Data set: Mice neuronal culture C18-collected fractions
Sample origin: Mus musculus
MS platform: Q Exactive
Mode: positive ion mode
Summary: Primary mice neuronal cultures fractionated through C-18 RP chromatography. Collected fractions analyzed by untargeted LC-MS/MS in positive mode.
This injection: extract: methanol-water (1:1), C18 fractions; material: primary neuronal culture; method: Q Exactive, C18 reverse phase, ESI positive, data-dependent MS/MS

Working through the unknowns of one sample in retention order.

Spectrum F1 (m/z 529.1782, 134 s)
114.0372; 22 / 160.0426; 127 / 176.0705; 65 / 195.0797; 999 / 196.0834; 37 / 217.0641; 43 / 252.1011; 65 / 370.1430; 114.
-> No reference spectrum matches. Formula candidates: C30H29N2O5S+ (score 0.21, explains 100%).

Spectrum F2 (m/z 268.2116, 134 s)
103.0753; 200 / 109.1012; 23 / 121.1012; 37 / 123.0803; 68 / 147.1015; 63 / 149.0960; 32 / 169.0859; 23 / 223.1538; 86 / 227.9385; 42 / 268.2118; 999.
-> Ion C12H30NO5+, likely [M+NH4]+ of C12H26O5; structure open. This scan alone may not settle the call.
Fragment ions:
- 268.2118 C12H30NO5+ precursor
- 223.1538 C10H23O5+ (loss of C2H7N)
- 147.1015 C7H15O3+
- 123.0803 C8H11O+
- 121.1012 C9H13+
- 109.1012 C8H13+
- 103.0753 C5H11O2+

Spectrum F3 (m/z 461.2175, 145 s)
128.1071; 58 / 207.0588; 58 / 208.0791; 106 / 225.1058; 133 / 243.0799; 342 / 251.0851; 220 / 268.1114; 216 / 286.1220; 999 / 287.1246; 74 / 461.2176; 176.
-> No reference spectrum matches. No confident formula. Small ions: 128.1071 C7H14NO+.

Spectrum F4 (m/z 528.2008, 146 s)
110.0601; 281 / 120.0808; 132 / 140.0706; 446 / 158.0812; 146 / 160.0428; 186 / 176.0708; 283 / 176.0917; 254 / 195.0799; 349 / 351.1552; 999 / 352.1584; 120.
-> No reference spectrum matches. Formula candidates: C23H34N3O9S+ (score 0.15, explains 90%). Small ions: 158.0812 C7H12NO3+, 140.0706 C7H10NO2+, 120.0808 C8H10N+, 110.0601 C6H8NO+.

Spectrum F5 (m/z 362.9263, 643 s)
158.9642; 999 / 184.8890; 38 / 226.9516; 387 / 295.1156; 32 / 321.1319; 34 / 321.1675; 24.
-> Reads as inorganic or metal-containing ion.
